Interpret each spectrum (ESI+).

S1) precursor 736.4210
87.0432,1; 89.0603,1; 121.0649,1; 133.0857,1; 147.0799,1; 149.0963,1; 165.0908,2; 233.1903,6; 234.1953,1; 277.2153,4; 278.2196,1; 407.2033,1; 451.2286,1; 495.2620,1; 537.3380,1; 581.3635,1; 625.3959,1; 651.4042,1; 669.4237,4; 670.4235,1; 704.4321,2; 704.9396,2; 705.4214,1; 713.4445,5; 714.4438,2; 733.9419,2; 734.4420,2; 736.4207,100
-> Fragments with one fitting formula: 89.0603 C4H9O2+, 87.0432 C4H7O2+. Eluted at 8.9 min.

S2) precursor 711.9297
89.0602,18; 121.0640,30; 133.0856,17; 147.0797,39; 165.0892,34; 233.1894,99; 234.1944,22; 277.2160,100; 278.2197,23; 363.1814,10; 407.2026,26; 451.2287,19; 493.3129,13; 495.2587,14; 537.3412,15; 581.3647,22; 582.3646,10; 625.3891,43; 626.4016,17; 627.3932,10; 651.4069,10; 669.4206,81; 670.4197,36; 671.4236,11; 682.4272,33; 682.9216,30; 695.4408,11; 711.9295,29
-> Fragments with one fitting formula: 89.0602 C4H9O2+. Possible markers: 89.0602 (polyethylene glycol unit). Eluted at 8.9 min.

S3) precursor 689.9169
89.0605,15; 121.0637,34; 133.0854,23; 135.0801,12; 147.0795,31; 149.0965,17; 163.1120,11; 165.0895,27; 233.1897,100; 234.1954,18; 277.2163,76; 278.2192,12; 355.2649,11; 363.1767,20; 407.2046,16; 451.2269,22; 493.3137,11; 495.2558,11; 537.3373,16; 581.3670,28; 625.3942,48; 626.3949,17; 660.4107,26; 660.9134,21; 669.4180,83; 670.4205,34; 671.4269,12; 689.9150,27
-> Fragments with one fitting formula: 149.0965 C10H13O+, 89.0605 C4H9O2+. Possible markers: 89.0605 (polyethylene glycol unit). Eluted at 8.9 min.

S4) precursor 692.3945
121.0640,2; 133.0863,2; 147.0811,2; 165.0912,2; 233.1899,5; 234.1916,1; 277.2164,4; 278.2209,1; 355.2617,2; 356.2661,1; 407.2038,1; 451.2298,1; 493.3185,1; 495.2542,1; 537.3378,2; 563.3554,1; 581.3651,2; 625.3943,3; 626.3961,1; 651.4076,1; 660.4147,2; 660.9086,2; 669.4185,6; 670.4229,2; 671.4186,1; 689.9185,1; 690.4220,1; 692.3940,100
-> Fragments with one fitting formula: 133.0863 C6H13O3+. Possible markers: 133.0863 (polyethylene glycol unit). Eluted at 8.9 min.

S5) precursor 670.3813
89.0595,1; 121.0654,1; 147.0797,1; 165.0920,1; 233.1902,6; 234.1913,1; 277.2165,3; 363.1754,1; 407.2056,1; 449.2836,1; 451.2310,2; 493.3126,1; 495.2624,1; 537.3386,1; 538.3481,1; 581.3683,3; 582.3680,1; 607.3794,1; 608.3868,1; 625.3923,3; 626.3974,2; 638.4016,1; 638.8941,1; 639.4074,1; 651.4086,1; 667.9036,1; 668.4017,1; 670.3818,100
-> Fragments with one fitting formula: 165.0920 C10H13O2+, 121.0654 C8H9O+, 89.0595 C4H9O2+. Eluted at 8.9 min.

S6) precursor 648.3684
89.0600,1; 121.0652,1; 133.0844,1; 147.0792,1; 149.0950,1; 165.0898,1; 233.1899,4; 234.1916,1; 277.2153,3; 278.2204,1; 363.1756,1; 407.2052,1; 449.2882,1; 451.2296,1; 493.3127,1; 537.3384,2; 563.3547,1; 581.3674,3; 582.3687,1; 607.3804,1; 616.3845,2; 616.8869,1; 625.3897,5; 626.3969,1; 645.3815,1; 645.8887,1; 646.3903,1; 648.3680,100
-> Fragments with one fitting formula: 121.0652 C8H9O+, 89.0600 C4H9O2+. Eluted at 9.0 min.

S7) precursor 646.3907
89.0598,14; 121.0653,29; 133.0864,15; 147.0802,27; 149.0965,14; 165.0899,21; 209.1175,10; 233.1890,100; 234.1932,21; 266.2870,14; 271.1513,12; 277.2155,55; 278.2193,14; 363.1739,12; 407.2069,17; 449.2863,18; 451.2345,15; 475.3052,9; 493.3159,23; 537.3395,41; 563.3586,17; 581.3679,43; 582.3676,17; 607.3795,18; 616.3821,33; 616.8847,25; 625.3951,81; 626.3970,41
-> Mass differences fit CH2O to 616.3821. Fragments with one fitting formula: 149.0965 C10H13O+, 133.0864 C6H13O3+, 121.0653 C8H9O+. Possible markers: 133.0864 (polyethylene glycol unit). Eluted at 9.0 min.

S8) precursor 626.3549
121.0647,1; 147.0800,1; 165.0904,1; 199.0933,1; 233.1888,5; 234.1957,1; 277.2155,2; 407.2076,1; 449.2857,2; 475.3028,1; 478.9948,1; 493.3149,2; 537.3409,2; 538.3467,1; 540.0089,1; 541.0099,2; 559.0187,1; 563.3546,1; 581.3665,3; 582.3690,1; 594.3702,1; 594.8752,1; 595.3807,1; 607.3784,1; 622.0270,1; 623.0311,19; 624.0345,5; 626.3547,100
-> Best ion formula, uncertain: C32H52NO11+. This scan alone may not settle the call. Eluted at 9.0 min.

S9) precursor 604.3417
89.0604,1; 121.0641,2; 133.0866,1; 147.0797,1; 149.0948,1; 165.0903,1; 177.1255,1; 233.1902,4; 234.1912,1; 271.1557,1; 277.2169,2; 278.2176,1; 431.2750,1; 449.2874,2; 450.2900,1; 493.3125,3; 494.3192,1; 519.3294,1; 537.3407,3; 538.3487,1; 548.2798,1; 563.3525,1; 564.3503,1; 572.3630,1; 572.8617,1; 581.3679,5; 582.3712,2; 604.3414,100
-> Mass differences fit C4H8 to 548.2798. Fragments with one fitting formula: 89.0604 C4H9O2+. Eluted at 9.0 min.

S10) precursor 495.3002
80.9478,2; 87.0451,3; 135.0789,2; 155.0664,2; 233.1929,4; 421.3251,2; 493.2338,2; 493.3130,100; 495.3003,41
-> Best ion formula, uncertain: C33H39N2O2+. This scan alone may not settle the call. Some main peaks are unassigned, so the spectrum may be mixed. Eluted at 9.0 min.

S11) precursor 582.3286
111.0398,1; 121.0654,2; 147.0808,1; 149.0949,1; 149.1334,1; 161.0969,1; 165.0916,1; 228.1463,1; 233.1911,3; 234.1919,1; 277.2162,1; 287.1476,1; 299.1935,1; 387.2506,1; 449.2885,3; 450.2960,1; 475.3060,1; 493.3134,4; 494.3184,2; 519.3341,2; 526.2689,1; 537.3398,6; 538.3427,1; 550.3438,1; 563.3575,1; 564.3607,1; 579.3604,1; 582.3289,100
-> Fragments with one fitting formula: 149.1334 C11H17+, 121.0654 C8H9O+. Eluted at 9.1 min.

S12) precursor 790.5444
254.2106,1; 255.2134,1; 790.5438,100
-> Best ion formula, uncertain: C45H77NO8P+. This scan alone may not settle the call. Eluted at 9.1 min.

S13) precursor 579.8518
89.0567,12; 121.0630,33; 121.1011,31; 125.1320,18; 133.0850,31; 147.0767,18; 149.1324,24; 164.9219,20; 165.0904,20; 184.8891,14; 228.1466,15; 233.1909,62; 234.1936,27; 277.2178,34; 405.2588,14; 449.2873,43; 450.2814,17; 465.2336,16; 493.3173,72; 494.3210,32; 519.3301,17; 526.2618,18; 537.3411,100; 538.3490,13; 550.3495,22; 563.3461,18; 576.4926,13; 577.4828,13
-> Fragments with one fitting formula: 149.1324 C11H17+, 125.1320 C9H17+, 121.1011 C9H13+. Eluted at 9.1 min.

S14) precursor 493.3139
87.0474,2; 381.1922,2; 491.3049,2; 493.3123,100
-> Best ion formula, uncertain: C26H46NaO7+. This ion alone may not settle the call. Eluted at 9.1 min.

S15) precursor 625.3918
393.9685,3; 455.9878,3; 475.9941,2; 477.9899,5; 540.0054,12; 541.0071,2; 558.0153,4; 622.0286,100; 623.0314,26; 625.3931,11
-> Best ion formula, uncertain: C32H58NaO10+. This ion alone may not settle the call. Some main peaks are unassigned, so the spectrum may be mixed. Eluted at 9.2 min.

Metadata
Source: Homo sapiens
Mass spectrometer: maXis
Preparation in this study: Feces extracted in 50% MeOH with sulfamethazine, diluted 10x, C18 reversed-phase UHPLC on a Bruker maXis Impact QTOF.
Run details: extract: 50% methanol; clinical group: HIV infection with opioid and methamphetamine addiction; method: C18 RP-UHPLC, Bruker maXis Impact; material: feces; treatment: with buffer
Dataset: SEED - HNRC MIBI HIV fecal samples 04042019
